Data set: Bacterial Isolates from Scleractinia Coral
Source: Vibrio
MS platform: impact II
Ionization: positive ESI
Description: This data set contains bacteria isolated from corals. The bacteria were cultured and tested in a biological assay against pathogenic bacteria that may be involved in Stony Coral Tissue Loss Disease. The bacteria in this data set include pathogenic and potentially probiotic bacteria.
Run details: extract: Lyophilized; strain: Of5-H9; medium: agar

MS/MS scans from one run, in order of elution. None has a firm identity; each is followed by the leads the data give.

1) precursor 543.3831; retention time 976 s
72.044 = 57 [C3H6NO+]
102.037 = 111 [C4H8NS+]
114.038 = 55 [C5H8NS+]
132.048 = 145 [C5H10NOS+]
149.075 = 565 [C5H13N2OS+]
265.254 = 96
413.319 = 999 [C23H45N2O2S+]
525.372 = 264 [C29H53N2O4S+ (loss of H2O)]
Assignment: Ion C29H55N2O5S+, likely [M+H]+ of C29H54N2O5S; structure open. Class: Fatty Acyls. A better scan would help confirm this.
Structure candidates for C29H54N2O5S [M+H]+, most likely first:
0.14 CCCCCCCCC=CCCCCCCCC(=O)SCCNC(=O)CCNC(=O)C(O)C(C)(C)CO (in silico)
0.86 none of these

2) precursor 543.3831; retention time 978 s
78.037 = 52 [C2H8NS+]
95.086 = 64 [C7H11+]
102.037 = 115 [C4H8NS+]
109.101 = 41 [C8H13+]
120.048 = 43 [C4H10NOS+]
132.048 = 131 [C5H10NOS+]
149.075 = 579 [C5H13N2OS+]
184.097 = 41 [C9H14NO3+]
261.127 = 96
294.280 = 90 [C19H36NO+]
413.320 = 999 [C23H45N2O2S+]
525.372 = 225 [C29H53N2O4S+ (loss of H2O)]
Assignment: Ion C29H55N2O5S+, likely [M+H]+ of C29H54N2O5S; structure open. Class: Fatty Acyls. A better scan would help confirm this.
Structure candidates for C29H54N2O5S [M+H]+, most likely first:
0.14 CCCCCCCCC=CCCCCCCCC(=O)SCCNC(=O)CCNC(=O)C(O)C(C)(C)CO (in silico)
0.86 none of these

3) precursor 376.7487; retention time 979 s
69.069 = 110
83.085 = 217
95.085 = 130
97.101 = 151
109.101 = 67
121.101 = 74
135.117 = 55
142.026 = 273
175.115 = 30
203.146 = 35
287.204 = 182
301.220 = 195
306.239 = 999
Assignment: By mass alone: 135.117 C10H15+, 109.101 C8H13+, 97.101 C7H13+, 95.085 C7H11+, 83.085 C6H11+, 69.069 C5H9+. Formula: undetermined. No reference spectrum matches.

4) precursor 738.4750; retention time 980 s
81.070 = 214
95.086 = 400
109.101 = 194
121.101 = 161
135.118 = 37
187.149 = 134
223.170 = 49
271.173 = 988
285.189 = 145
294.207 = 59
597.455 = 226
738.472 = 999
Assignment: Losses from the precursor: C2H8NO4P to 597.455. By mass alone: 109.101 C8H13+, 95.086 C7H11+, 81.070 C6H9+. Formula: undetermined. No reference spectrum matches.

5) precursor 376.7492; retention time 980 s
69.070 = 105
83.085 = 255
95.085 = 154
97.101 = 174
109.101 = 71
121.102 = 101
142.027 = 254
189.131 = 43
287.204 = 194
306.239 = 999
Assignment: By mass alone: 109.101 C8H13+, 97.101 C7H13+, 95.085 C7H11+, 83.085 C6H11+, 69.070 C5H9+. Formula: undetermined. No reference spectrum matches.

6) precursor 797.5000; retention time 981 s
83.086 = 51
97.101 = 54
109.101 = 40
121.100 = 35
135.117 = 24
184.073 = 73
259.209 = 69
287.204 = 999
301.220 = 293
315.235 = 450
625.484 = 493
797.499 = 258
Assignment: By mass alone: 97.101 C7H13+, 83.086 C6H11+. Formula: undetermined. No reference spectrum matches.

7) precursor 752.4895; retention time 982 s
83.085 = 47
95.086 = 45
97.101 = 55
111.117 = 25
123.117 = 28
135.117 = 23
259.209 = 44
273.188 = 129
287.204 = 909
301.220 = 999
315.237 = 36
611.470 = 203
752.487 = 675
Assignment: Losses from the precursor: C2H8NO4P to 611.470. By mass alone: 97.101 C7H13+. Formula: undetermined. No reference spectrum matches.

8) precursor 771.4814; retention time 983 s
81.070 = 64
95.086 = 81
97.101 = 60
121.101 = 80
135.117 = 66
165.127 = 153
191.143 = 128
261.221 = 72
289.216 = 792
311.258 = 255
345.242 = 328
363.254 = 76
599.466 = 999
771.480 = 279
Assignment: By mass alone: 135.117 C10H15+, 97.101 C7H13+, 95.086 C7H11+, 81.070 C6H9+. Formula: undetermined. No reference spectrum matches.

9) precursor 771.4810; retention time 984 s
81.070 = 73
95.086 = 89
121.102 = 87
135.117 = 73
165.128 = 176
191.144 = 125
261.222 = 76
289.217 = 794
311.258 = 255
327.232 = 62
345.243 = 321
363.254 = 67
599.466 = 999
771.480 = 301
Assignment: By mass alone: 165.128 C11H17O+, 135.117 C10H15+, 95.086 C7H11+, 81.070 C6H9+. Formula: undetermined. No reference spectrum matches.

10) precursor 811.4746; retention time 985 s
81.070 = 79 [C6H9+]
95.086 = 138 [C7H11+]
109.101 = 89 [C8H13+]
195.003 = 999 [C3H9NaO6P+]
289.218 = 108
299.205 = 278
313.221 = 93
345.244 = 55
347.220 = 34
637.486 = 225
639.461 = 255
793.461 = 303 [C41H71NaO11P+ (loss of H2O)]
809.500 = 110
811.472 = 517 [C41H73NaO12P+ (precursor)]
Assignment: Ion formula probably C41H73NaO12P+.

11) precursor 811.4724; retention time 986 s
95.086 = 87 [C7H11+]
109.101 = 67 [C8H13+]
195.003 = 999 [C3H9NaO6P+]
289.216 = 89 [C19H29O2+]
299.205 = 230
313.219 = 62
327.234 = 38
345.243 = 59 [C22H33O3+]
621.451 = 55
637.484 = 172
639.459 = 218
793.459 = 359
809.499 = 97
811.472 = 495 [C41H73NaO12P+ (precursor)]
Assignment: Ion formula probably C41H73NaO12P+.

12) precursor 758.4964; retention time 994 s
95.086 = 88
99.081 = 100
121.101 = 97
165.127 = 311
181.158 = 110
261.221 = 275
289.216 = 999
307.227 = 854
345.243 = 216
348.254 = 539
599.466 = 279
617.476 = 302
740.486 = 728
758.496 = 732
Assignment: Losses from the precursor: H2O to 740.486, C2H8NO4P to 617.476. Tentative formulas, best first: C40H73NO10P+ (100% of fragment height); C47H68NO7+ (100% of fragment height). If right, neutral C40H72NO10P, [M+H]+. If C40H73NO10P+: main product ions: 740.486 C40H71NO9P+, 617.476 C38H65O6+, 348.254 C21H34NO3+, 345.243 C22H33O3+, 307.227 C19H31O3+, 289.216 C19H29O2+, 261.221 C18H29O+, 181.158 C12H21O+, 165.127 C11H17O+, 99.081 C6H11O+, 95.086 C7H11+. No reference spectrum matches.

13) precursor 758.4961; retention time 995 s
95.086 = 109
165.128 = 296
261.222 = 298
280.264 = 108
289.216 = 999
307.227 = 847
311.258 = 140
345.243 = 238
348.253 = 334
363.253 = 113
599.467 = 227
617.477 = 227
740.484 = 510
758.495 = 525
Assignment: Losses from the precursor: H2O to 740.484, C2H8NO4P to 617.477. Tentative formulas, best first: C40H73NO10P+ (100% of fragment height). If right, neutral C40H72NO10P, [M+H]+. If C40H73NO10P+: fragments: 740.484 C40H71NO9P+, 617.477 C38H65O6+, 363.253 C22H35O4+, 348.253 C21H34NO3+, 345.243 C22H33O3+, 311.258 C19H35O3+, 307.227 C19H31O3+, 289.216 C19H29O2+, 280.264 C18H34NO+, 261.222 C18H29O+, 165.128 C11H17O+, 95.086 C7H11+. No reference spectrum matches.

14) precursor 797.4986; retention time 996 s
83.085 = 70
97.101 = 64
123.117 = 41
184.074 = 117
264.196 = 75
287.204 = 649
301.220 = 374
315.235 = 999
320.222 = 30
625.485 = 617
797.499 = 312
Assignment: By mass alone: 97.101 C7H13+, 83.085 C6H11+. Formula: undetermined. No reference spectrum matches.

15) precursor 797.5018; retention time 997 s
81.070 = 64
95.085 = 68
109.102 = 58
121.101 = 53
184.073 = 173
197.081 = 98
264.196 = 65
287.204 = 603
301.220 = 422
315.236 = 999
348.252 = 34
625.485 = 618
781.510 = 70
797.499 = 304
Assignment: By mass alone: 109.102 C8H13+, 95.085 C7H11+, 81.070 C6H9+. Formula: undetermined. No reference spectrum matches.

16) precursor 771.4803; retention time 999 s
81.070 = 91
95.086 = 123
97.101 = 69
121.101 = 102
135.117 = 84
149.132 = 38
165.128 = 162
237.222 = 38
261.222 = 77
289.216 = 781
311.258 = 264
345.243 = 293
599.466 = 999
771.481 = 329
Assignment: By mass alone: 165.128 C11H17O+, 135.117 C10H15+, 97.101 C7H13+, 95.086 C7H11+, 81.070 C6H9+. Formula: undetermined. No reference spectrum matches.

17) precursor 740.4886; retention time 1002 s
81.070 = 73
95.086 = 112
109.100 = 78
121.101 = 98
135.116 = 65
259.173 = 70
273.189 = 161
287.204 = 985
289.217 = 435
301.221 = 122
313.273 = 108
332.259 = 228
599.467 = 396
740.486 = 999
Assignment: By mass alone: 135.116 C10H15+, 95.086 C7H11+, 81.070 C6H9+. Formula: undetermined. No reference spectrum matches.

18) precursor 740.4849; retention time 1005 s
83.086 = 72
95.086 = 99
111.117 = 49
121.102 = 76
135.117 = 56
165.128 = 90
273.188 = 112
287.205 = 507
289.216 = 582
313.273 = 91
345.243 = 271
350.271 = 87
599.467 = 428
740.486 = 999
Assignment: Losses from the precursor: C2H8NO4P to 599.467. By mass alone: 165.128 C11H17O+, 135.117 C10H15+, 111.117 C8H15+, 95.086 C7H11+, 83.086 C6H11+. Formula: undetermined. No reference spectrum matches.

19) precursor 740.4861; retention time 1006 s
95.086 = 106 [C7H11+]
121.101 = 112
135.117 = 93 [C10H15+]
165.127 = 148 [C11H17O+]
191.143 = 128 [C13H19O+]
261.221 = 104 [C18H29O+]
280.264 = 108 [C18H34NO+]
287.204 = 339
289.216 = 999 [C19H29O2+]
311.258 = 106 [C19H35O3+]
332.259 = 132 [C21H34NO2+]
345.243 = 455 [C22H33O3+]
599.466 = 481
740.485 = 790 [C40H71NO9P+ (precursor)]
Assignment: Ion formula probably C40H71NO9P+.

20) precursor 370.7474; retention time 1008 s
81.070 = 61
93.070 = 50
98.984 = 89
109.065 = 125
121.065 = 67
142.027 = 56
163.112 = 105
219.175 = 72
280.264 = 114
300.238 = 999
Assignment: By mass alone: 163.112 C11H15O+, 121.065 C8H9O+, 109.065 C7H9O+, 81.070 C6H9+. Formula: undetermined. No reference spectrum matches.

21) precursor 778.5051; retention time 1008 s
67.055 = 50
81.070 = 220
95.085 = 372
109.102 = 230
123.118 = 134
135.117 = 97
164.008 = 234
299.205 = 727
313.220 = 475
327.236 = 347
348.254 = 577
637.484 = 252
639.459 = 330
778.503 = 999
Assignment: By mass alone: 135.117 C10H15+, 109.102 C8H13+, 95.085 C7H11+, 81.070 C6H9+. Formula: undetermined. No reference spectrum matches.

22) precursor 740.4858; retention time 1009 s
81.070 = 74 [C6H9+]
95.085 = 82 [C7H11+]
121.101 = 81
165.127 = 120 [C11H17O+]
191.143 = 107 [C13H19O+]
261.222 = 102 [C18H29O+]
280.264 = 113 [C18H34NO+]
289.217 = 999 [C19H29O2+]
290.220 = 191
311.259 = 104 [C19H35O3+]
327.233 = 91 [C22H31O2+]
345.243 = 500 [C22H33O3+]
599.467 = 583 [C38H63O5+]
740.486 = 790 [C40H71NO9P+ (precursor)]
Assignment: Ion formula probably C40H71NO9P+.

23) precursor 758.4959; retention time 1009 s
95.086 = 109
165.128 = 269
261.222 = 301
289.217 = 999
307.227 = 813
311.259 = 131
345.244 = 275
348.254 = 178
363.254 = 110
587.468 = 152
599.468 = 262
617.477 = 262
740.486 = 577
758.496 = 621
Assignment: Losses from the precursor: H2O to 740.486, C2H8NO4P to 617.477. Tentative formulas, best first: C40H73NO10P+ (100% of fragment height); C47H68NO7+ (100% of fragment height). If right, neutral C40H72NO10P, [M+H]+. If C40H73NO10P+: main product ions: 740.486 C40H71NO9P+, 617.477 C38H65O6+, 599.468 C38H63O5+, 587.468 C37H63O5+, 363.254 C22H35O4+, 348.254 C21H34NO3+, 345.244 C22H33O3+, 311.259 C19H35O3+, 307.227 C19H31O3+, 289.217 C19H29O2+, 261.222 C18H29O+, 165.128 C11H17O+, 95.086 C7H11+. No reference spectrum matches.

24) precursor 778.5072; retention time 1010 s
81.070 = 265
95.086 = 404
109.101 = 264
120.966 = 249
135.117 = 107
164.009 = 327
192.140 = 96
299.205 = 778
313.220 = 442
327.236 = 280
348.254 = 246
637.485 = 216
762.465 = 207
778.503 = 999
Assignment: By mass alone: 135.117 C10H15+, 109.101 C8H13+, 95.086 C7H11+, 81.070 C6H9+. Formula: undetermined. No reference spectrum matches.

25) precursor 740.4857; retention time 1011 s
95.085 = 70 [C7H11+]
121.101 = 72
165.127 = 112 [C11H17O+]
191.143 = 95 [C13H19O+]
237.221 = 67 [C16H29O+]
261.221 = 93 [C18H29O+]
280.263 = 111 [C18H34NO+]
289.216 = 979 [C19H29O2+]
290.219 = 189
311.258 = 105 [C19H35O3+]
327.232 = 86 [C22H31O2+]
345.242 = 498 [C22H33O3+]
599.467 = 790 [C38H63O5+]
740.486 = 999 [C40H71NO9P+ (precursor)]
Assignment: Ion formula probably C40H71NO9P+.

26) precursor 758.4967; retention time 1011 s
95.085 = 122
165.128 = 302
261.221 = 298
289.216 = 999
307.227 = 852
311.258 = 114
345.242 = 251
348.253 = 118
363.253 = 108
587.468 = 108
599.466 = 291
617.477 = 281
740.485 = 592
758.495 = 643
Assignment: Losses from the precursor: H2O to 740.485, C2H8NO4P to 617.477. Tentative formulas, best first: C40H73NO10P+ (100% of fragment height). If right, neutral C40H72NO10P, [M+H]+. If C40H73NO10P+: peaks explained: 740.485 C40H71NO9P+, 617.477 C38H65O6+, 587.468 C37H63O5+, 363.253 C22H35O4+, 348.253 C21H34NO3+, 345.242 C22H33O3+, 311.258 C19H35O3+, 307.227 C19H31O3+, 289.216 C19H29O2+, 261.221 C18H29O+, 165.128 C11H17O+, 95.085 C7H11+. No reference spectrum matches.

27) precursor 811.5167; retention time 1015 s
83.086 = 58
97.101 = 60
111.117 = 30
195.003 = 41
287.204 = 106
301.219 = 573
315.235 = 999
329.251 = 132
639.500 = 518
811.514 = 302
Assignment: By mass alone: 97.101 C7H13+, 83.086 C6H11+. Formula: undetermined. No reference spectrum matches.

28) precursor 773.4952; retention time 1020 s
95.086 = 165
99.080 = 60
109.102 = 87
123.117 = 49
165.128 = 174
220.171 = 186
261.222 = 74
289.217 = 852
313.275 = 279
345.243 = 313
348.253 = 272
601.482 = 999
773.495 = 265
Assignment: By mass alone: 165.128 C11H17O+, 99.080 C6H11O+, 95.086 C7H11+. Formula: undetermined. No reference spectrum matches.

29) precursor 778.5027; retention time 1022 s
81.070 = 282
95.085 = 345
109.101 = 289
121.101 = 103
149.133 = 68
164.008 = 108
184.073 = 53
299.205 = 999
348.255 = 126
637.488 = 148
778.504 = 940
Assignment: By mass alone: 149.133 C11H17+, 109.101 C8H13+, 95.085 C7H11+, 81.070 C6H9+. Formula: undetermined. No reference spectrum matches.
